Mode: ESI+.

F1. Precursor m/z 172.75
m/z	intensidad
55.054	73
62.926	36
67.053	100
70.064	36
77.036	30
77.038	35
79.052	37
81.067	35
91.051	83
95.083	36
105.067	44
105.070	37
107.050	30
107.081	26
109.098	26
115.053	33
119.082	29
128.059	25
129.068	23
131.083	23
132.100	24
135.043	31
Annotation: No confident formula. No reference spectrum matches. RT 12.0 min.

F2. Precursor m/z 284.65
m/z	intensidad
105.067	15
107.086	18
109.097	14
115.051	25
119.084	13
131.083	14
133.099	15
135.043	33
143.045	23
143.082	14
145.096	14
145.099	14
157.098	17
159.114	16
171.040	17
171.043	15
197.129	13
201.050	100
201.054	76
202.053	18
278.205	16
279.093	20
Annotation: No confident formula. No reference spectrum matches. RT 12.0 min.

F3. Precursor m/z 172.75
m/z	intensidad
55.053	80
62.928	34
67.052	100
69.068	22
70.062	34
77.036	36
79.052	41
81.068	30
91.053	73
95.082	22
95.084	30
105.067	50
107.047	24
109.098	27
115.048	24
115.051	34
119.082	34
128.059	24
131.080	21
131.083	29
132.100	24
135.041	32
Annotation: No confident formula. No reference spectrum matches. RT 12.0 min.

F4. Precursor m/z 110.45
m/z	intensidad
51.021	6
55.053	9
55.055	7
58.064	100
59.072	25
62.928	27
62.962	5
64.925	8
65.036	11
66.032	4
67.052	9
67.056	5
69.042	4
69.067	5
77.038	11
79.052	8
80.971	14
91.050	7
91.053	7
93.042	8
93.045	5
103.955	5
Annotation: No confident formula. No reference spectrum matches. RT 12.0 min.

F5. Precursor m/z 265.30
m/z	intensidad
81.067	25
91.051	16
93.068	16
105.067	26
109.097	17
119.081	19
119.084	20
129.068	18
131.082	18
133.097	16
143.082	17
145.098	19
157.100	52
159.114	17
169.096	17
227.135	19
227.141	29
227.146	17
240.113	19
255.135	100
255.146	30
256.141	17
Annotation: No confident formula. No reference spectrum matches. RT 12.0 min.

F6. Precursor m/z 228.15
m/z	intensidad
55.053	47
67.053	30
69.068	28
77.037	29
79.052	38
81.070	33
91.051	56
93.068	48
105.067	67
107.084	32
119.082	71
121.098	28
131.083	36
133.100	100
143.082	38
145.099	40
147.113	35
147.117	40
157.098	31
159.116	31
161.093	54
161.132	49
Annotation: Small ions: 161.132 C12H17+, 147.117 C11H15+, 121.098 C4H13N2O2+, 81.070 C6H9+. No confident formula. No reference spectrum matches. RT 12.0 min.

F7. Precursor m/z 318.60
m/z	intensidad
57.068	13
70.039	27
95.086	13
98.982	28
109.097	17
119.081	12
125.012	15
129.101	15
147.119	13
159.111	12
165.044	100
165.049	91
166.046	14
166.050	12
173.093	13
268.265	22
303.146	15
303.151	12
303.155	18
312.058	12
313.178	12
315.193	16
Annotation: Small ions: 95.086 C7H11+. No confident formula. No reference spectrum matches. RT 12.0 min.

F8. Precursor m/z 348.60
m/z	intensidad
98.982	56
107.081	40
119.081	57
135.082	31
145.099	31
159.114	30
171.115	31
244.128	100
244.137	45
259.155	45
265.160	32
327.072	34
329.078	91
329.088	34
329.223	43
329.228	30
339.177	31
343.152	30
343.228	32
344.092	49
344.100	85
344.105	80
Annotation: Small ions: 107.081 C3H11N2O2+. No confident formula. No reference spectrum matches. RT 12.0 min.

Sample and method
Organism listed for the study: Water
Preparation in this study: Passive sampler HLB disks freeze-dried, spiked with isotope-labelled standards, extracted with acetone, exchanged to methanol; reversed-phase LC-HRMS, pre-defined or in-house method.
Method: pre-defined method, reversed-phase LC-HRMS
Material: river water passive sampler extract
